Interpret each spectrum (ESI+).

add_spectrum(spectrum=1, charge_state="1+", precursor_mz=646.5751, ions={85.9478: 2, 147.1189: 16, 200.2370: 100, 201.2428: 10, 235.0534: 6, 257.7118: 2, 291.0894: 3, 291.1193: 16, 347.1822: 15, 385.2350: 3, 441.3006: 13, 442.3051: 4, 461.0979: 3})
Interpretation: Best ion formula, uncertain: C41H76NO4+. This scan alone may not settle the call. Estimated probability 0.68. RT 10.3 min.
Annotated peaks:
  m/z 200.2370 C13H30N+

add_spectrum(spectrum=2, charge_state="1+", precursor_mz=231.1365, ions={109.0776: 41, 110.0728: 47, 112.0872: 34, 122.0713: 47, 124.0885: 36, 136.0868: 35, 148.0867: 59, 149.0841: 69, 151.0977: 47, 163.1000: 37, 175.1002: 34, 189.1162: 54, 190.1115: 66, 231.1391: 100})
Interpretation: By mass alone: 122.0713 C6H8N3+, 109.0776 C6H9N2+. Formula: undetermined. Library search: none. RT 10.3 min.

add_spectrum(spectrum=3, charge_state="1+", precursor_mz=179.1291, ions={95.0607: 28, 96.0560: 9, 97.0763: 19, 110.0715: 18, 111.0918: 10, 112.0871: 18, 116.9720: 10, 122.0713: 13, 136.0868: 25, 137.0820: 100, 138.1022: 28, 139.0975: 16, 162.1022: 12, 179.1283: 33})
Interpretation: The ion is C9H15N4+. This scan alone may not settle the call. Estimated probability 0.97. RT 10.3 min.
Annotated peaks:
  m/z 95.0607 C5H7N2+ loss of C4H8N2
  m/z 96.0560 C4H6N3+ loss of C5H9N
  m/z 97.0763 C5H9N2+ loss of C4H6N2
  m/z 110.0715 C5H8N3+ loss of C4H7N
  m/z 111.0918 C6H11N2+ loss of C3H4N2
  m/z 112.0871 C5H10N3+ loss of C4H5N
  m/z 122.0713 C6H8N3+ loss of C3H7N
  m/z 136.0868 C7H10N3+ loss of C2H5N
  m/z 137.0820 C6H9N4+ loss of C3H6
  m/z 138.1022 C7H12N3+ loss of C2H3N
  m/z 139.0975 C6H11N4+ loss of C3H4
  m/z 162.1022 C9H12N3+ loss of NH3
  m/z 179.1283 precursor

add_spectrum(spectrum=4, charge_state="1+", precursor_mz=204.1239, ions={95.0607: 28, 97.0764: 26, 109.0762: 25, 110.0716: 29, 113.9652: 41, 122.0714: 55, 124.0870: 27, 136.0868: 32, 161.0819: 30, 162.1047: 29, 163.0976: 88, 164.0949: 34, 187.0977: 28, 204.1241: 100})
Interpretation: Best ion formula, uncertain: C10H14N5+. Estimated probability 0.77. RT 10.3 min.
Annotated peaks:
  m/z 95.0607 C5H7N2+
  m/z 97.0764 C5H9N2+
  m/z 109.0762 C6H9N2+ loss of C4H5N3
  m/z 110.0716 C5H8N3+ loss of C5H6N2
  m/z 122.0714 C6H8N3+ loss of C4H6N2
  m/z 124.0870 C6H10N3+ loss of C4H4N2
  m/z 136.0868 C7H10N3+ loss of C3H4N2
  m/z 161.0819 C8H9N4+ loss of C2H5N
  m/z 163.0976 C8H11N4+ loss of C2H3N
  m/z 164.0949 C7H10N5+ loss of C3H4
  m/z 187.0977 C10H11N4+ loss of NH3
  m/z 204.1241 precursor

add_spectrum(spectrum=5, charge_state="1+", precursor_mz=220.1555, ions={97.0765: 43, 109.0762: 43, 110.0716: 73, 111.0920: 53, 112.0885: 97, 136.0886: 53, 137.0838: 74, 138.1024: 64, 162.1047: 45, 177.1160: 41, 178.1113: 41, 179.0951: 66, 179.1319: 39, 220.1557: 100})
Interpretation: Best ion formula, uncertain: C11H18N5+. Estimated probability 0.52. RT 10.3 min.
Annotated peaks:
  m/z 97.0765 C5H9N2+
  m/z 109.0762 C6H9N2+
  m/z 110.0716 C5H8N3+
  m/z 111.0920 C6H11N2+
  m/z 112.0885 C5H10N3+
  m/z 136.0886 C7H10N3+ loss of C4H8N2
  m/z 137.0838 C6H9N4+ loss of C5H9N
  m/z 138.1024 C7H12N3+ loss of C4H6N2
  m/z 220.1557 precursor

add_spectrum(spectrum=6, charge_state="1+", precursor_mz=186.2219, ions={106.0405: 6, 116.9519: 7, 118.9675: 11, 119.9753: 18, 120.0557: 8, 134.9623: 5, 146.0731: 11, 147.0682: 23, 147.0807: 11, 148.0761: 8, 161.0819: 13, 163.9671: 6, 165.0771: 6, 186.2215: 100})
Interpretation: Best ion formula, uncertain: C12H28N+. May be an in-source fragment. RT 10.4 min.

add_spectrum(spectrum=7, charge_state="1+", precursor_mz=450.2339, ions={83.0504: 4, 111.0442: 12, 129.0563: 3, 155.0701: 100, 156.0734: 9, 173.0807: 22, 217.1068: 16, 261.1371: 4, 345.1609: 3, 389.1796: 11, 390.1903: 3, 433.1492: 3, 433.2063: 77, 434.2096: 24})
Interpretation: Likely 1,4,7,14,17,20-hexaoxacyclohexacosane-8,13,21,26-tetrone, O=C1CCCCC(=O)OCCOCCOC(=O)CCCCC(=O)OCCOCCO1 (C20H32O10, [M+NH4]+). Class: Carboxylic acids and derivatives. Estimated probability 0.74. RT 10.4 min.
Ranked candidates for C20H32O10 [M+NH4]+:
  1,4,7,14,17,20-hexaoxacyclohexacosane-8,13,21,26-tetrone, O=C1CCCCC(=O)OCCOCCOC(=O)CCCCC(=O)OCCOCCO1, p=0.74
  other, p=0.26
Annotated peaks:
  m/z 83.0504 C5H7O+
  m/z 111.0442 C6H7O2+
  m/z 155.0701 C8H11O3+
  m/z 173.0807 C8H13O4+
  m/z 217.1068 C10H17O5+
  m/z 389.1796 C18H29O9+ loss of C2H7NO
  m/z 433.2063 C20H33O10+ loss of NH3

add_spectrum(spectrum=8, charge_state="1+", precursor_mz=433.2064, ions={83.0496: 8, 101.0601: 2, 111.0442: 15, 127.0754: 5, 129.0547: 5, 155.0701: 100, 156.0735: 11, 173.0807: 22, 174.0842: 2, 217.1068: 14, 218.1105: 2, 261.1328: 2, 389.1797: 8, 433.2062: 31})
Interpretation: Tentatively 1,4,7,14,17,20-hexaoxacyclohexacosane-8,13,21,26-tetrone, O=C1CCCCC(=O)OCCOCCOC(=O)CCCCC(=O)OCCOCCO1 (C20H32O10, [M+H]+). Class: Carboxylic acids and derivatives. Estimated probability 0.67. RT 10.4 min.
Ranked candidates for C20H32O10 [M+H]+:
  1,4,7,14,17,20-hexaoxacyclohexacosane-8,13,21,26-tetrone, O=C1CCCCC(=O)OCCOCCOC(=O)CCCCC(=O)OCCOCCO1, p=0.67
  other, p=0.33
Annotated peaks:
  m/z 83.0496 C5H7O+
  m/z 111.0442 C6H7O2+
  m/z 127.0754 C7H11O2+
  m/z 129.0547 C6H9O3+
  m/z 155.0701 C8H11O3+
  m/z 173.0807 C8H13O4+
  m/z 217.1068 C10H17O5+
  m/z 389.1797 C18H29O9+ loss of C2H4O
  m/z 433.2062 precursor

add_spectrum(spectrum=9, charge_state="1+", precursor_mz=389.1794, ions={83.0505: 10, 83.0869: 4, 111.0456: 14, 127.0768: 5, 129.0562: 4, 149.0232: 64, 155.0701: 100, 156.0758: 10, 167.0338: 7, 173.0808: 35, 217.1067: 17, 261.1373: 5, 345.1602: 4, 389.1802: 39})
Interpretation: Tentatively 1,4,7,14,17-pentaoxacyclotricosane-8,13,18,23-tetrone, O=C1CCCCC(=O)OCCOC(=O)CCCCC(=O)OCCOCCO1 (C18H28O9, [M+H]+). Estimated probability 0.65. RT 10.4 min.
Ranked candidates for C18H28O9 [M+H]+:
  1,4,7,14,17-pentaoxacyclotricosane-8,13,18,23-tetrone, O=C1CCCCC(=O)OCCOC(=O)CCCCC(=O)OCCOCCO1, p=0.65
  other, p=0.35
Annotated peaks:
  m/z 83.0505 C5H7O+
  m/z 111.0456 C6H7O2+
  m/z 127.0768 C7H11O2+
  m/z 129.0562 C6H9O3+
  m/z 149.0232 C8H5O3+
  m/z 155.0701 C8H11O3+
  m/z 167.0338 C8H7O4+
  m/z 173.0808 C8H13O4+
  m/z 217.1067 C10H17O5+
  m/z 389.1802 precursor

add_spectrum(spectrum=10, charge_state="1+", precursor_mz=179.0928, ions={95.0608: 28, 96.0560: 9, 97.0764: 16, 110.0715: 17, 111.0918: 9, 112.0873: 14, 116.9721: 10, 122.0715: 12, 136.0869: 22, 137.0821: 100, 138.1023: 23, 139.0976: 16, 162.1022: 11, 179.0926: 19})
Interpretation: Ion C8H11N4O+, likely [M+H]+ of C8H10N4O; structure open. Estimated probability 0.83. RT 10.4 min.
Annotated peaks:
  m/z 95.0608 C5H7N2+ loss of C3H4N2O
  m/z 96.0560 C4H6N3+ loss of C4H5NO
  m/z 97.0764 C5H9N2+ loss of C3H2N2O
  m/z 110.0715 C5H8N3+ loss of C3H3NO
  m/z 111.0918 C6H11N2+ loss of C2N2O
  m/z 112.0873 C5H10N3+ loss of C3HNO
  m/z 122.0715 C6H8N3+ loss of C2H3NO
  m/z 136.0869 C7H10N3+ loss of HNCO
  m/z 137.0821 C6H9N4+ loss of C2H2O
  m/z 179.0926 precursor

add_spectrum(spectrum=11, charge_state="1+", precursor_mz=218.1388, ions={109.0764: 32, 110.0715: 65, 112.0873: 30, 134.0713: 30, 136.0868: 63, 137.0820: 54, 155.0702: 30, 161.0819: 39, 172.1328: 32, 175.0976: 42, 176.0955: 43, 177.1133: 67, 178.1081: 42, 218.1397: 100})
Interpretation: Best ion formula, uncertain: C10H20NO4+. RT 10.4 min.

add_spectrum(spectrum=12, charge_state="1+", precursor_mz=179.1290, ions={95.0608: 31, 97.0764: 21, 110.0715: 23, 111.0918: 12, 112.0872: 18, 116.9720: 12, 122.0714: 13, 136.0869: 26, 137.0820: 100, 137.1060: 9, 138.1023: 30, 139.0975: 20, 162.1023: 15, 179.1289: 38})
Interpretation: The ion is C9H15N4+. This scan alone may not settle the call. Estimated probability 0.98. RT 10.4 min.
Annotated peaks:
  m/z 95.0608 C5H7N2+ loss of C4H8N2
  m/z 97.0764 C5H9N2+ loss of C4H6N2
  m/z 110.0715 C5H8N3+ loss of C4H7N
  m/z 111.0918 C6H11N2+ loss of C3H4N2
  m/z 112.0872 C5H10N3+ loss of C4H5N
  m/z 122.0714 C6H8N3+ loss of C3H7N
  m/z 136.0869 C7H10N3+ loss of C2H5N
  m/z 137.0820 C6H9N4+ loss of C3H6
  m/z 138.1023 C7H12N3+ loss of C2H3N
  m/z 139.0975 C6H11N4+ loss of C3H4
  m/z 162.1023 C9H12N3+ loss of NH3
  m/z 179.1289 precursor

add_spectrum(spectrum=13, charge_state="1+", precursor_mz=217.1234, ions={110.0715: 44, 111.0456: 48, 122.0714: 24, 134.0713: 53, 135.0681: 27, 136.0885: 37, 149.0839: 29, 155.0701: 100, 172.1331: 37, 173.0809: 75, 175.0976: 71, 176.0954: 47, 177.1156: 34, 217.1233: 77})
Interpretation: By mass alone: 111.0456 C6H7O2+. Formula: undetermined. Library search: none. RT 10.4 min.

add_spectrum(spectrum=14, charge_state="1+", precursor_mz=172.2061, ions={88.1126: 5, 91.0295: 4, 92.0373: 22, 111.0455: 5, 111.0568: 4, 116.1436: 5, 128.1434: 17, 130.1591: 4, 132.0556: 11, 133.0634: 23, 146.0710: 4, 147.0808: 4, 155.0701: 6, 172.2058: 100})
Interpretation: Best ion formula, uncertain: C11H26N+. This spectrum alone may not be enough to confirm it. RT 10.4 min.

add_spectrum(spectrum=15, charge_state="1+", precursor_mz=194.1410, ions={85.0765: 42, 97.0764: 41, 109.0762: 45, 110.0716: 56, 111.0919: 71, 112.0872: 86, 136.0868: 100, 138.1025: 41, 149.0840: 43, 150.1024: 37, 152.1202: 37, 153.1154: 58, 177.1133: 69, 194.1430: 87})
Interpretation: Mass differences fit C2H7N to 149.0840. Formula candidates: C9H16N5+ (score 0.84, explains 92%). The first would be C9H15N5 as [M+H]+. If C9H16N5+: fragment formulas: 153.1154 C7H13N4+, 150.1024 C8H12N3+, 149.0840 C7H9N4+, 138.1025 C7H12N3+, 136.0868 C7H10N3+, 112.0872 C5H10N3+, 111.0919 C6H11N2+, 110.0716 C5H8N3+, 109.0762 C6H9N2+, 97.0764 C5H9N2+, 85.0765 C4H9N2+. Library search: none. RT 10.4 min.

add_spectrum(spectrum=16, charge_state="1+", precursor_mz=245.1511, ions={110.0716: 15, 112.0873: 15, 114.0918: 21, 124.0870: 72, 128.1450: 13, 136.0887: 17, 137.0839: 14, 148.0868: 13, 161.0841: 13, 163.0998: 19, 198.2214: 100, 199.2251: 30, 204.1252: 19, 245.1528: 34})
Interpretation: The ion is C12H17N6+. Another ion of the same compound would help confirm this. Estimated probability 0.98. RT 10.4 min.
Annotated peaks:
  m/z 110.0716 C5H8N3+
  m/z 112.0873 C5H10N3+
  m/z 124.0870 C6H10N3+
  m/z 136.0887 C7H10N3+
  m/z 137.0839 C6H9N4+
  m/z 148.0868 C8H10N3+ loss of C4H7N3
  m/z 161.0841 C8H9N4+ loss of C4H8N2
  m/z 163.0998 C8H11N4+ loss of C4H6N2
  m/z 204.1252 C10H14N5+ loss of C2H3N
  m/z 245.1528 precursor

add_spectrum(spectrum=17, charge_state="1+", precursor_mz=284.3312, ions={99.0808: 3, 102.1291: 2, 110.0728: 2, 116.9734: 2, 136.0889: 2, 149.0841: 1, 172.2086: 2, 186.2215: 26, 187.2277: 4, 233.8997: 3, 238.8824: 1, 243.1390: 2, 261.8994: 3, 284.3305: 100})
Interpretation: Best ion formula, uncertain: C19H42N+. This scan alone may not settle the call. Estimated probability 0.81. RT 10.4 min.
Annotated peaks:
  m/z 102.1291 C6H16N+
  m/z 186.2215 C12H28N+ loss of C7H14
  m/z 284.3305 precursor

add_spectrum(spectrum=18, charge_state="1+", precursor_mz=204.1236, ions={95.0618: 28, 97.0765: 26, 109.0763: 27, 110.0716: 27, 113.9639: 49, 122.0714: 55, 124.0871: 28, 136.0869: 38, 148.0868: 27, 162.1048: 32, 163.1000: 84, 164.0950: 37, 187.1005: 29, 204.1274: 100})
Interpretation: By mass alone: 109.0763 C6H9N2+, 97.0765 C5H9N2+, 95.0618 C5H7N2+. Formula: undetermined. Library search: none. RT 10.4 min.

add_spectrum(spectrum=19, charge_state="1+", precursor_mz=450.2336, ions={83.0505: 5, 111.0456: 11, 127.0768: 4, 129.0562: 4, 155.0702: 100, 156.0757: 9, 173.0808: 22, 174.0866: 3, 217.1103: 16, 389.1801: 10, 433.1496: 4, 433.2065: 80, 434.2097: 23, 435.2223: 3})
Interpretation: Likely 1,4,7,14,17,20-hexaoxacyclohexacosane-8,13,21,26-tetrone, O=C1CCCCC(=O)OCCOCCOC(=O)CCCCC(=O)OCCOCCO1 (C20H32O10, [M+NH4]+). Class: Carboxylic acids and derivatives. Estimated probability 0.74. RT 10.5 min.
Ranked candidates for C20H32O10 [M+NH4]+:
  1,4,7,14,17,20-hexaoxacyclohexacosane-8,13,21,26-tetrone, O=C1CCCCC(=O)OCCOCCOC(=O)CCCCC(=O)OCCOCCO1, p=0.74
  other, p=0.26
Annotated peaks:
  m/z 83.0505 C5H7O+
  m/z 111.0456 C6H7O2+
  m/z 155.0702 C8H11O3+
  m/z 173.0808 C8H13O4+
  m/z 217.1103 C13H15NO2+•
  m/z 389.1801 C18H29O9+ loss of C2H7NO
  m/z 433.2065 C20H33O10+ loss of NH3

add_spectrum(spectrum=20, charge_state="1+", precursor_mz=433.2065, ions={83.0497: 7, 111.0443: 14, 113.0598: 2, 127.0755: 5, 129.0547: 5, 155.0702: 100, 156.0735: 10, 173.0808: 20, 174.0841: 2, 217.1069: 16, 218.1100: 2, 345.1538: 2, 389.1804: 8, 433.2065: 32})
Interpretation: Tentatively 1,4,7,14,17,20-hexaoxacyclohexacosane-8,13,21,26-tetrone, O=C1CCCCC(=O)OCCOCCOC(=O)CCCCC(=O)OCCOCCO1 (C20H32O10, [M+H]+). Estimated probability 0.67. RT 10.5 min.
Ranked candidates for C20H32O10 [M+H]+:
  1,4,7,14,17,20-hexaoxacyclohexacosane-8,13,21,26-tetrone, O=C1CCCCC(=O)OCCOCCOC(=O)CCCCC(=O)OCCOCCO1, p=0.67
  other, p=0.33
Annotated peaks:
  m/z 83.0497 C5H7O+
  m/z 111.0443 C6H7O2+
  m/z 127.0755 C7H11O2+
  m/z 129.0547 C6H9O3+
  m/z 155.0702 C8H11O3+
  m/z 173.0808 C8H13O4+
  m/z 217.1069 C10H17O5+
  m/z 389.1804 C18H29O9+ loss of C2H4O
  m/z 433.2065 precursor

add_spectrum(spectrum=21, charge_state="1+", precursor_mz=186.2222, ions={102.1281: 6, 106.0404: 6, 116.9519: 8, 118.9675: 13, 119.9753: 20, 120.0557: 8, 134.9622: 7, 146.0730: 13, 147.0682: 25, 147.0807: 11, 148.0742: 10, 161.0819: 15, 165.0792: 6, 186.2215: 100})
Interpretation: Best ion formula, uncertain: C12H28N+. May be an in-source fragment. RT 10.5 min.

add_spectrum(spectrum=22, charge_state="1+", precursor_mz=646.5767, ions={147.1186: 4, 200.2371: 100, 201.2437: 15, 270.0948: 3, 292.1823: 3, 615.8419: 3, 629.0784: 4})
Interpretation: Best ion formula, uncertain: C41H76NO4+. Estimated probability 0.72. RT 10.5 min.
Annotated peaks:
  m/z 200.2371 C13H30N+

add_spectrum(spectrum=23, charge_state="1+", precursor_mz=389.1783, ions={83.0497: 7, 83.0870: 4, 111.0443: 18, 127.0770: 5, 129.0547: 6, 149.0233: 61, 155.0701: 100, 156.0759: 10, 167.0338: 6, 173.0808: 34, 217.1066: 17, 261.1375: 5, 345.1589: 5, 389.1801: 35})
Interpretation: Tentatively 1,4,7,14,17-pentaoxacyclotricosane-8,13,18,23-tetrone, O=C1CCCCC(=O)OCCOC(=O)CCCCC(=O)OCCOCCO1 (C18H28O9, [M+H]+). Estimated probability 0.65. RT 10.5 min.
Ranked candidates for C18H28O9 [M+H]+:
  1,4,7,14,17-pentaoxacyclotricosane-8,13,18,23-tetrone, O=C1CCCCC(=O)OCCOC(=O)CCCCC(=O)OCCOCCO1, p=0.65
  other, p=0.35
Annotated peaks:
  m/z 83.0497 C5H7O+
  m/z 111.0443 C6H7O2+
  m/z 127.0770 C7H11O2+
  m/z 129.0547 C6H9O3+
  m/z 149.0233 C8H5O3+
  m/z 155.0701 C8H11O3+
  m/z 167.0338 C8H7O4+
  m/z 173.0808 C8H13O4+
  m/z 217.1066 C10H17O5+
  m/z 389.1801 precursor

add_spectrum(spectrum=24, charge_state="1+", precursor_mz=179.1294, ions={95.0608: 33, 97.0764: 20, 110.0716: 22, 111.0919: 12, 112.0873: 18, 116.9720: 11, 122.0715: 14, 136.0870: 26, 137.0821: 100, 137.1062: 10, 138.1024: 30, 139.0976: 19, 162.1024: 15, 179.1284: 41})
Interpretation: The ion is C9H15N4+. This scan alone may not settle the call. Estimated probability 0.97. RT 10.5 min.
Annotated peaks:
  m/z 95.0608 C5H7N2+ loss of C4H8N2
  m/z 97.0764 C5H9N2+ loss of C4H6N2
  m/z 110.0716 C5H8N3+ loss of C4H7N
  m/z 111.0919 C6H11N2+ loss of C3H4N2
  m/z 112.0873 C5H10N3+ loss of C4H5N
  m/z 122.0715 C6H8N3+ loss of C3H7N
  m/z 136.0870 C7H10N3+ loss of C2H5N
  m/z 137.0821 C6H9N4+ loss of C3H6
  m/z 138.1024 C7H12N3+ loss of C2H3N
  m/z 139.0976 C6H11N4+ loss of C3H4
  m/z 162.1024 C9H12N3+ loss of NH3
  m/z 179.1284 precursor

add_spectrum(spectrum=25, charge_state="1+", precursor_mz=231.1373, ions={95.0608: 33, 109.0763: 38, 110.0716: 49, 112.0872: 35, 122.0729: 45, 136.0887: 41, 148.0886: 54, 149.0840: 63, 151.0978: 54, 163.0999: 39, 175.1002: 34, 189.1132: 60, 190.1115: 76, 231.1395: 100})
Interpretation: By mass alone: 109.0763 C6H9N2+, 95.0608 C5H7N2+. Formula: undetermined. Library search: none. RT 10.5 min.

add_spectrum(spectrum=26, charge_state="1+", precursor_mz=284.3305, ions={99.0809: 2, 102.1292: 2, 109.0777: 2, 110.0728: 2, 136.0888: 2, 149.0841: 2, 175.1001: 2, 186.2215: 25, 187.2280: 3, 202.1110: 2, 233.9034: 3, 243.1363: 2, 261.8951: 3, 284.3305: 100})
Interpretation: Best ion formula, uncertain: C19H42N+. This scan alone may not settle the call. Estimated probability 0.81. RT 10.5 min.
Annotated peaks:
  m/z 102.1292 C6H16N+
  m/z 186.2215 C12H28N+ loss of C7H14
  m/z 284.3305 precursor

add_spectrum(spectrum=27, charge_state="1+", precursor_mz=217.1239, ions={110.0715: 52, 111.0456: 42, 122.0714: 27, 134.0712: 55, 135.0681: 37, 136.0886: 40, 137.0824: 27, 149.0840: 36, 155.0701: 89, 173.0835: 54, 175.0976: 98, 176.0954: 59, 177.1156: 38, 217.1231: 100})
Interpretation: By mass alone: 111.0456 C6H7O2+. Formula: undetermined. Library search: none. RT 10.5 min.

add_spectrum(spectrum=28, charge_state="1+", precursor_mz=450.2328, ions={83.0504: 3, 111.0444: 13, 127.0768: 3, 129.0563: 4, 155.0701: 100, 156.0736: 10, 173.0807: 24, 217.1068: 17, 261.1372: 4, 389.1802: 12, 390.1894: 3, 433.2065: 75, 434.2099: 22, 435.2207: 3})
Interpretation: Likely 1,4,7,14,17,20-hexaoxacyclohexacosane-8,13,21,26-tetrone, O=C1CCCCC(=O)OCCOCCOC(=O)CCCCC(=O)OCCOCCO1 (C20H32O10, [M+NH4]+). Class: Carboxylic acids and derivatives. Estimated probability 0.74. RT 10.5 min.
Ranked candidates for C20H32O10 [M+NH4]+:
  1,4,7,14,17,20-hexaoxacyclohexacosane-8,13,21,26-tetrone, O=C1CCCCC(=O)OCCOCCOC(=O)CCCCC(=O)OCCOCCO1, p=0.74
  other, p=0.26
Annotated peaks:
  m/z 111.0444 C6H7O2+
  m/z 129.0563 C6H9O3+
  m/z 155.0701 C8H11O3+
  m/z 173.0807 C8H13O4+
  m/z 217.1068 C10H17O5+
  m/z 389.1802 C18H29O9+ loss of C2H7NO
  m/z 433.2065 C20H33O10+ loss of NH3

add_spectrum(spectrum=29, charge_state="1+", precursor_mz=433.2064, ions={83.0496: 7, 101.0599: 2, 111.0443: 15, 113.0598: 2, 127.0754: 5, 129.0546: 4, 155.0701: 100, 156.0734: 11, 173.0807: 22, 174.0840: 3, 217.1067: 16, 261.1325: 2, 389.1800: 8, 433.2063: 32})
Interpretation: Tentatively 1,4,7,14,17,20-hexaoxacyclohexacosane-8,13,21,26-tetrone, O=C1CCCCC(=O)OCCOCCOC(=O)CCCCC(=O)OCCOCCO1 (C20H32O10, [M+H]+). Class: Carboxylic acids and derivatives. Estimated probability 0.67. RT 10.6 min.
Ranked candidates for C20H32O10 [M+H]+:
  1,4,7,14,17,20-hexaoxacyclohexacosane-8,13,21,26-tetrone, O=C1CCCCC(=O)OCCOCCOC(=O)CCCCC(=O)OCCOCCO1, p=0.67
  other, p=0.33
Annotated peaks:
  m/z 83.0496 C5H7O+
  m/z 111.0443 C6H7O2+
  m/z 127.0754 C7H11O2+
  m/z 129.0546 C6H9O3+
  m/z 155.0701 C8H11O3+
  m/z 173.0807 C8H13O4+
  m/z 217.1067 C10H17O5+
  m/z 389.1800 C18H29O9+ loss of C2H4O
  m/z 433.2063 precursor

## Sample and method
Source: Homo sapiens
Acquired on: Q Exactive
Preparation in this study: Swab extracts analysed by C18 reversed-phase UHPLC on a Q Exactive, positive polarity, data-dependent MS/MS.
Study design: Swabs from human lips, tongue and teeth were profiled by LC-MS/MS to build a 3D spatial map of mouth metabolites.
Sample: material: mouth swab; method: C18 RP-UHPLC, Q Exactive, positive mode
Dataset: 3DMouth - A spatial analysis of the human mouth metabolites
